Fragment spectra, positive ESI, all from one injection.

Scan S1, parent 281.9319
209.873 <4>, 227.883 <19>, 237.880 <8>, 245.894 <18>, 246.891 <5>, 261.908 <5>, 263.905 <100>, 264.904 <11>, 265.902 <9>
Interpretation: Reads as inorganic or metal-containing ion. Elutes at 1.1 min.

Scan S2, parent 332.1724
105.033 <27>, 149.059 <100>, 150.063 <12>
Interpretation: No confident match or formula. Elutes at 3.4 min.

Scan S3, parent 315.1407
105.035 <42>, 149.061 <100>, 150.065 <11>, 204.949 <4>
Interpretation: Candidate ion formulas, none certain: C13H24NaO7+ (59% of fragment height). Elutes at 5.9 min.

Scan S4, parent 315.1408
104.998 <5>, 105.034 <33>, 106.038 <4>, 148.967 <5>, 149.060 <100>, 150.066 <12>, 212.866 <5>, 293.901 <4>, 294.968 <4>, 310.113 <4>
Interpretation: Candidate ion formulas, none certain: C13H24NaO7+ (65% of fragment height). Elutes at 6.4 min.

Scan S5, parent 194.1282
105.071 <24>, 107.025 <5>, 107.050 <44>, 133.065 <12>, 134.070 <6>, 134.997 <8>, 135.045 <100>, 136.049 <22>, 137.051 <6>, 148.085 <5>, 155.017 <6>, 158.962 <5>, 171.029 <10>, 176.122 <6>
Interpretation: Ion formula probably C10H16N3O+. Much of the strong signal is not assigned to this ion. Elutes at 7.8 min.

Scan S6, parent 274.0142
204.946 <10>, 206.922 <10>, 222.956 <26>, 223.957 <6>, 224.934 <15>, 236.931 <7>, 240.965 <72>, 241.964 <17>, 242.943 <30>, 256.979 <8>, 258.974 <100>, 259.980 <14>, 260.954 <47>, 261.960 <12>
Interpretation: Reads as inorganic or metal-containing ion. Elutes at 7.9 min.

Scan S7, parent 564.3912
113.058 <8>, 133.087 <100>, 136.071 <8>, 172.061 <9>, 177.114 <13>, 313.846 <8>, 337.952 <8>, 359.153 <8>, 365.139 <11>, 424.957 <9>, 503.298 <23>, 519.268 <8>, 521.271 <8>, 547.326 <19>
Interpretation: Candidate ion formulas, none certain: C32H54NO7+ (40% of fragment height). Elutes at 8.5 min.

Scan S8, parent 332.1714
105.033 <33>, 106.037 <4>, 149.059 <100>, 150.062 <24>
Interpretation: Not annotated. Elutes at 9.3 min.

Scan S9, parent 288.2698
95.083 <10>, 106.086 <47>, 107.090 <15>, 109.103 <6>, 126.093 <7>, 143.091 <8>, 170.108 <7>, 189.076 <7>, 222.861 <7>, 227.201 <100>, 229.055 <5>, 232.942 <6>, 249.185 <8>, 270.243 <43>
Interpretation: Fragments with one fitting formula: 109.103 C8H13+. Elutes at 10.7 min.

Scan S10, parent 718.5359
133.085 <6>, 177.113 <5>, 183.114 <4> C7H20O3P+, 199.170 <100> C12H23O2+, 200.170 <13>, 243.196 <5> C14H27O3+, 275.177 <6>, 406.256 <5>, 537.236 <6>, 597.259 <5>, 657.284 <9>, 659.308 <4>
Interpretation: Ion formula probably C39H77NO8P+. A better scan would help confirm this. Elutes at 10.8 min.

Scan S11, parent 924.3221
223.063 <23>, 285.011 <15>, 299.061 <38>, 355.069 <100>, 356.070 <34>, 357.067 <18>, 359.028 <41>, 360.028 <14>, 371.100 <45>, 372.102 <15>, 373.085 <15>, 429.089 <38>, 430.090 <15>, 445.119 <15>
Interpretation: Reads as siloxane background ion. Elutes at 11.6 min.

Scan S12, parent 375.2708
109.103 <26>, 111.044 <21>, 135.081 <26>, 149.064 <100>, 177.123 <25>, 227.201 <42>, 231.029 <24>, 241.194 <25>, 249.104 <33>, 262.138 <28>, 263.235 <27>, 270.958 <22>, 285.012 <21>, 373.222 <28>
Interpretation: No confident match or formula. Elutes at 11.6 min.

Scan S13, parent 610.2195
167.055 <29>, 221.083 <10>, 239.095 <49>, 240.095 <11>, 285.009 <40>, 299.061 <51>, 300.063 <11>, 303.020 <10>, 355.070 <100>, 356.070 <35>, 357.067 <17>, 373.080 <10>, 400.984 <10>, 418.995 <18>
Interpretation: Reads as siloxane background ion. Elutes at 12.2 min.

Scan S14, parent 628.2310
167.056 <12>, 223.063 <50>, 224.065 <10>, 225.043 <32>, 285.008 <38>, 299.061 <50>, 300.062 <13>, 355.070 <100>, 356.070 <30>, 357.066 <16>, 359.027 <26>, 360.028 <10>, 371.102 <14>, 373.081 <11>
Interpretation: Reads as siloxane background ion. Elutes at 12.5 min.

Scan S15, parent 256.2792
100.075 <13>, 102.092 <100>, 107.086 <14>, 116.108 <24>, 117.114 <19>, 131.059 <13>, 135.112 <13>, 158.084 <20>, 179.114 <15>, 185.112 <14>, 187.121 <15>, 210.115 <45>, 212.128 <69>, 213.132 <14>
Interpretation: No confident match or formula. Elutes at 12.7 min.

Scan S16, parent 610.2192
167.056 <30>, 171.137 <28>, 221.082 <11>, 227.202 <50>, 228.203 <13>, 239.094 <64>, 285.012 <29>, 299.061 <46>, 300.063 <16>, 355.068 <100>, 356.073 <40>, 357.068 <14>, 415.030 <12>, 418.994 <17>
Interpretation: Reads as siloxane background ion. Elutes at 12.9 min.

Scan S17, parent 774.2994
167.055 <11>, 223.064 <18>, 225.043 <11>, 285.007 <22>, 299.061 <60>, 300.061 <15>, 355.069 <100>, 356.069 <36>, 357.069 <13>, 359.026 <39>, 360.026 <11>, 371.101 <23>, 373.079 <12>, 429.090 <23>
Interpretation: Reads as siloxane background ion. Elutes at 13.1 min.

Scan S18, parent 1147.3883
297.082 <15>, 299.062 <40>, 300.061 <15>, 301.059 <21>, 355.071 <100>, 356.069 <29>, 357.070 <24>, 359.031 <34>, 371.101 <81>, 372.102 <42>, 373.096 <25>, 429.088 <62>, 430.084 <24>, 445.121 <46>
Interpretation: Reads as siloxane background ion. Elutes at 13.1 min.

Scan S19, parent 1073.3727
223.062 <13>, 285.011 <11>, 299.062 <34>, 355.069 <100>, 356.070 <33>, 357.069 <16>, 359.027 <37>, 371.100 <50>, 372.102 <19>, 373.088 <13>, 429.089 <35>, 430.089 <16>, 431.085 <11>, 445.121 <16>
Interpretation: Reads as siloxane background ion. Elutes at 13.1 min.

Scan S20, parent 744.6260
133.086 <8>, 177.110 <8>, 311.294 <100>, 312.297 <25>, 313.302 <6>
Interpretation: Candidate ion formulas, none certain: C43H87NO6P+ (83% of fragment height). Elutes at 13.2 min.

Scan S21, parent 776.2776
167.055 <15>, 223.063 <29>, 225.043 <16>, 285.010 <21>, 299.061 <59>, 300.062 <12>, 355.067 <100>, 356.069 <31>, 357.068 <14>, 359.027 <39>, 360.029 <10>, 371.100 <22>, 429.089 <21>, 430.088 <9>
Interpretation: Reads as siloxane background ion. Elutes at 13.4 min.

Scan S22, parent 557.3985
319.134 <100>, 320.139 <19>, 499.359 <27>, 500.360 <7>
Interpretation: Candidate ion formulas, none certain: C38H53O3+ (84% of fragment height). If right, neutral C38H52O3, [M+H]+. Under C38H53O3+: fragments: 499.359 C35H47O2+, 319.134 C21H19O3+. Elutes at 13.5 min.

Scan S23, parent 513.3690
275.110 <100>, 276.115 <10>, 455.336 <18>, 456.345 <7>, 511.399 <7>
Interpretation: Candidate ion formulas, none certain: C31H49N2O4+ (90% of fragment height). Elutes at 13.6 min.

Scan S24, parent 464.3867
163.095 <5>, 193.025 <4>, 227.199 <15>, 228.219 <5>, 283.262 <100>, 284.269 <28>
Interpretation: Candidate ion formulas, none certain: C27H50N3O3+ (61% of fragment height). Elutes at 13.7 min.

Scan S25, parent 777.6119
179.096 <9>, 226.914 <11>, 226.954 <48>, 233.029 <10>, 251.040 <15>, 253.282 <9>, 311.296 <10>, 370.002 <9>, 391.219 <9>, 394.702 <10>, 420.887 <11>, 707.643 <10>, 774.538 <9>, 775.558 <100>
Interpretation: Ion formula probably C42H86N2O8P+. Elutes at 14.2 min.

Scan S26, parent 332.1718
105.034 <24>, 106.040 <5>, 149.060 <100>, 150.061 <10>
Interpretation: No confident match or formula. Elutes at 15.5 min.

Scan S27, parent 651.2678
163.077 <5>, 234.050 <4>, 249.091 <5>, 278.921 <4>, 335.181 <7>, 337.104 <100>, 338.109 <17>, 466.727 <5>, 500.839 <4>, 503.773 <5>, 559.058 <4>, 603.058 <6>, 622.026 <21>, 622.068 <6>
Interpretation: Candidate ion formulas, none certain: C32H43O14+ (46% of fragment height). Elutes at 15.7 min.

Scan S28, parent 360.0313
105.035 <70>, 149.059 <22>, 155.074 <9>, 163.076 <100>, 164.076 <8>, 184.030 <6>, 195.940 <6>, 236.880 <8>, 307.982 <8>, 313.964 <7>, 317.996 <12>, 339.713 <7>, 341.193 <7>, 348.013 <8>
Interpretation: Candidate ion formulas, none certain: C12H14N3O6S2+ (66% of fragment height). Elutes at 15.9 min.

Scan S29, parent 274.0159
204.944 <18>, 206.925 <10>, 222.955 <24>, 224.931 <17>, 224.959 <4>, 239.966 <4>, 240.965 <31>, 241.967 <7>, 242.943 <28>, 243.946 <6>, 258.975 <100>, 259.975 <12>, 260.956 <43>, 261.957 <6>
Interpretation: Reads as inorganic or metal-containing ion. Elutes at 18.0 min.

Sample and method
Instrument: maXis
Study design: Bacterial isolates cultured from the skin of Panamanian rocket frogs were extracted and profiled by LC-MS/MS to map metabolites onto a 3D frog model. Isolates come from dorsal and ventral body regions of four frogs. Controls include an R2A medium blank and pure compounds.
Medium: R2A broth
Run type: medium control
Study: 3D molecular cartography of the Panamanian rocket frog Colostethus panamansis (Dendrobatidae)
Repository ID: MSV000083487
